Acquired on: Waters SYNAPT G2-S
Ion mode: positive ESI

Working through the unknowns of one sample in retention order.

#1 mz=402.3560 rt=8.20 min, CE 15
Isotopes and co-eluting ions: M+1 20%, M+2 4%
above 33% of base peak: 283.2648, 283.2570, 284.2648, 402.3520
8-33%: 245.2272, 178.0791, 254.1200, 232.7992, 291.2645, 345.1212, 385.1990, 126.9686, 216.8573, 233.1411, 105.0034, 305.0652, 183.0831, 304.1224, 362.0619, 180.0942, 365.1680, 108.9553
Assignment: Tentative composition C23H48NO4+. The call may need more than this one scan. Much of the strong signal is not assigned to this ion.

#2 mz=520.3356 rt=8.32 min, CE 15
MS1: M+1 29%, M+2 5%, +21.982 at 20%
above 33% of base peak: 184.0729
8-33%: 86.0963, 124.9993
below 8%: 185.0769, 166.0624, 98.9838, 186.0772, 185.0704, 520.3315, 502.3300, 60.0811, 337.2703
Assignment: Probably LPC 18:2, C26H50NO7P, as [M+H]+. Confidence 0.84.
Assigned peaks: 184.0729 C5H15NO4P+ | 124.9993 C2H6O4P+ | 86.0963 C5H12N+

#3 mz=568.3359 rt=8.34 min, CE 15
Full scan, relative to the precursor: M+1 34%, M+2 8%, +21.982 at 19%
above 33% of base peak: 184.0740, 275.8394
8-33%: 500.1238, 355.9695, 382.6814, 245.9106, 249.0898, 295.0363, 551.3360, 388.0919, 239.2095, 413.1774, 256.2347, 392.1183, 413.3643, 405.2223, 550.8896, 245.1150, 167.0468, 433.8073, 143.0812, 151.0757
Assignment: The ion is C30H51NO7P+. A better scan would help confirm this. Much of the strong signal is not assigned to this ion.

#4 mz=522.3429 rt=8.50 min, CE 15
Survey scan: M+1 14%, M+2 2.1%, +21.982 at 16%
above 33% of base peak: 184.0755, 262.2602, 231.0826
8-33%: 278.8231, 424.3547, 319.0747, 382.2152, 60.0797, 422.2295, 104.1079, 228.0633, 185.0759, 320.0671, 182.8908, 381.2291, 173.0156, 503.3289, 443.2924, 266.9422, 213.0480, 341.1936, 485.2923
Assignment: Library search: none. No confident formula. Fragments with one fitting formula: 104.1079 C5H14NO+, 60.0797 C3H10N+.

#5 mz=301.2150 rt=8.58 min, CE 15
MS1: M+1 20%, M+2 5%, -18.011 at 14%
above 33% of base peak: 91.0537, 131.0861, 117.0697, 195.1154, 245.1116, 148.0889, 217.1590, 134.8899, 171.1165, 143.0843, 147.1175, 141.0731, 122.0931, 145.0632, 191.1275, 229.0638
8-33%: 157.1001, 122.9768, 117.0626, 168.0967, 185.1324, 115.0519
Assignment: The ion is C20H29O2+. Much of the strong signal is not assigned to this ion.

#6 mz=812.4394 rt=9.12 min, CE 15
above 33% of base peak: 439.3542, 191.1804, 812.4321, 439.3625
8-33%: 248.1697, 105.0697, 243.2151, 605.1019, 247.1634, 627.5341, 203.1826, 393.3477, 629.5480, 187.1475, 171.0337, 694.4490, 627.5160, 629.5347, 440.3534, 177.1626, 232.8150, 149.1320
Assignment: Tentative composition C41H66NO15+. Confidence 0.61. The spectrum may be mixed.
Assigned peaks: 812.4321 C41H66NO15+ precursor | 440.3534 C29H46NO2+ | 439.3542 C30H47O2+ | 191.1804 C14H23+ | 187.1475 C14H19+ | 177.1626 C13H21+ | 149.1320 C11H17+ | 105.0697 C8H9+

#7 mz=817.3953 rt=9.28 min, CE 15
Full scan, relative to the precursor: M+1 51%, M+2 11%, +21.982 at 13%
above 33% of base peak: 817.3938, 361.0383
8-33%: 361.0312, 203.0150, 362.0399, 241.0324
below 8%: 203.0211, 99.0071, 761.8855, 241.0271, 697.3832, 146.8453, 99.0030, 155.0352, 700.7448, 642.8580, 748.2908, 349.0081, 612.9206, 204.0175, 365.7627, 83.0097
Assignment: Likely formula C41H62O15 ([M+Na]+, ion C41H62NaO15+). Class: Prenol lipids. Confidence 0.75.
Chance of each structure for C41H62O15 [M+Na]+: Betavulgaroside IV, CC1(C)CCC2(C(=O)O)CCC3(C)C(=CCC4C5(C)CCC(OC6OC(C(=O)O)C(O)C(OC(OCC(=O)O)C(O)C(=O)O)C6O)C(C)(C)C5CCC43C)C2C1, p=43% | not listed, p=57%
Assigned peaks: 817.3938 C41H62NaO15+ precursor | 697.3832 C36H57O13+ | 203.0150 C5H8NaO7+ | 99.0071 C4H3O3+ | 83.0097 C2H4NaO2+

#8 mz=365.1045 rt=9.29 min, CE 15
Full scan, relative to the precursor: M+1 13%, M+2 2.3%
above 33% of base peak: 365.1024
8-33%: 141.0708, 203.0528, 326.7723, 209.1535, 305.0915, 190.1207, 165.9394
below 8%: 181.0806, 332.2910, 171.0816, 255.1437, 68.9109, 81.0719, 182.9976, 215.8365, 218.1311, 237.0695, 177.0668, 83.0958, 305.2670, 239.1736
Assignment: Tentative composition C12H22NaO11+. A better scan would help confirm this.

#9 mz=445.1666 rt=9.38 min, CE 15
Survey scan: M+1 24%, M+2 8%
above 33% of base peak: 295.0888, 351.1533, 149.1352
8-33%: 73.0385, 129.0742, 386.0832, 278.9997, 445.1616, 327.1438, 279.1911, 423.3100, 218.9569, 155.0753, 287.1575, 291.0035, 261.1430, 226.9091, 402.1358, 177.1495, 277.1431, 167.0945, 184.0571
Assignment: Tentative composition C26H31KO2P+. This ion alone may not settle the call. Much of the strong signal is not assigned to this ion.

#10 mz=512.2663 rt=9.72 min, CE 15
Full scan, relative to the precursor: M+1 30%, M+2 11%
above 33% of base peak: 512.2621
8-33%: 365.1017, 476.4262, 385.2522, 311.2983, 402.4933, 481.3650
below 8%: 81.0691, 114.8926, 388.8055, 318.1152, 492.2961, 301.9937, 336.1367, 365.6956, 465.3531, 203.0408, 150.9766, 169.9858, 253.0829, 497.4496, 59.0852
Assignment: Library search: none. No confident formula. Fragments with one fitting formula: 81.0691 C6H9+, 59.0852 C4H11+.

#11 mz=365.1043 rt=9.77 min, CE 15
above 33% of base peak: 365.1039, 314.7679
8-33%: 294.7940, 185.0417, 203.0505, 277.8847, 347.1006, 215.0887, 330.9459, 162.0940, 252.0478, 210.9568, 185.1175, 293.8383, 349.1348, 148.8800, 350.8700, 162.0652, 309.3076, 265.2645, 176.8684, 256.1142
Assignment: Tentative composition C12H22NaO11+. Much of the strong signal is not assigned to this ion. The spectrum may be mixed.

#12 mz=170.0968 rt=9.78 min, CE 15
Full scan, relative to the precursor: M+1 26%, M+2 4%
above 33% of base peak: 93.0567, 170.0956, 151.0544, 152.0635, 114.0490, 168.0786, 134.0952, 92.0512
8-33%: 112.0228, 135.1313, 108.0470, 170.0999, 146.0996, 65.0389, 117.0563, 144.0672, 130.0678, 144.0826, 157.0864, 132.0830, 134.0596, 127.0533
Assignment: The ion is C12H12N+. A better scan would help confirm this. Much of the strong signal is not assigned to this ion.

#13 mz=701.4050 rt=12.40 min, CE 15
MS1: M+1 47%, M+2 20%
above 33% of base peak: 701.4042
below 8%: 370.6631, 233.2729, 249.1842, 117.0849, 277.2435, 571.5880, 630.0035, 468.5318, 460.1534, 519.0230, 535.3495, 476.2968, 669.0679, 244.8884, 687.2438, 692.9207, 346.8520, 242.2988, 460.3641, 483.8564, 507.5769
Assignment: Tentative composition C42H63KO4P+. This ion alone may not settle the call.

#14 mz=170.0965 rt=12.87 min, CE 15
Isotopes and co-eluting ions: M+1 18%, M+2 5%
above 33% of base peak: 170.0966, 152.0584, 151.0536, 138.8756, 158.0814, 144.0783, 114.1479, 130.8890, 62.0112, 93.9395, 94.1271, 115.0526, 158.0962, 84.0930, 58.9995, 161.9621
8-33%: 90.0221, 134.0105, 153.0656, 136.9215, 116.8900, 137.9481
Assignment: The ion is C12H12N+. A better scan would help confirm this. Much of the strong signal is not assigned to this ion.

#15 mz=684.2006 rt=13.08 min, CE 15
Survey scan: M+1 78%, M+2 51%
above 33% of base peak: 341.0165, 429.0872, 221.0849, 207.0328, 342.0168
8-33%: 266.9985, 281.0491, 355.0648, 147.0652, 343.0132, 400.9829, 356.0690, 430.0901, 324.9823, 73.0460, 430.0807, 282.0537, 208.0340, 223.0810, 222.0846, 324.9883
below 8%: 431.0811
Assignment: Likely siloxane background ion. Confidence 0.95.

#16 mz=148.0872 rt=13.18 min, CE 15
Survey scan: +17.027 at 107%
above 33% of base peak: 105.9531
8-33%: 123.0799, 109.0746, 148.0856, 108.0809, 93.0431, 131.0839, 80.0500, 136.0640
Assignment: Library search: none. No confident formula. Fragments with one fitting formula: 80.0500 C5H6N+.

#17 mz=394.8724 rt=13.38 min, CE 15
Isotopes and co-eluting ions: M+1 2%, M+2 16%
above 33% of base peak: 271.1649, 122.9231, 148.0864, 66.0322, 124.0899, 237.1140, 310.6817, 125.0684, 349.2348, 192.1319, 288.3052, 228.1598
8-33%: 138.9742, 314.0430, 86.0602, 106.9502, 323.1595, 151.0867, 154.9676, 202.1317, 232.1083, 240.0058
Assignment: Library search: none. No confident formula. Fragments with one fitting formula: 148.0864 C8H10N3+, 86.0602 C4H8NO+.

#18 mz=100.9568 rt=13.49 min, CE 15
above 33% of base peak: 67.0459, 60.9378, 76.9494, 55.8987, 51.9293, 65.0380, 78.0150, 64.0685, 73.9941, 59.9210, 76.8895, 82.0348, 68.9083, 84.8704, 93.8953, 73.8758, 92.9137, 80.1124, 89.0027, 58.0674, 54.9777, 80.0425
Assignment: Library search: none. No confident formula. Mass differences fit C2H7N to 55.8987. The spectrum may be mixed.

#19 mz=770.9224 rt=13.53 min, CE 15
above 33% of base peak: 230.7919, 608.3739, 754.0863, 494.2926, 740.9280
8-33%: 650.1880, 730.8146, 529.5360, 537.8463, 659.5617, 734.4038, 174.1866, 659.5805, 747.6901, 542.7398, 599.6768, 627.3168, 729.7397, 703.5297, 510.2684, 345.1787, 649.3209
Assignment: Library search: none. No confident formula. The spectrum may be mixed.

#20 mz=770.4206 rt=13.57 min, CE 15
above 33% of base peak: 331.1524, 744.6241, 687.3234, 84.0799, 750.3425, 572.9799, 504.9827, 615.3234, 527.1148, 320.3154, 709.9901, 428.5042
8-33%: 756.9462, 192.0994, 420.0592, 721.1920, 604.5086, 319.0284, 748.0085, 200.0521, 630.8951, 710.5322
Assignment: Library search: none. No confident formula. Fragments with one fitting formula: 84.0799 C5H10N+. The spectrum may be mixed.
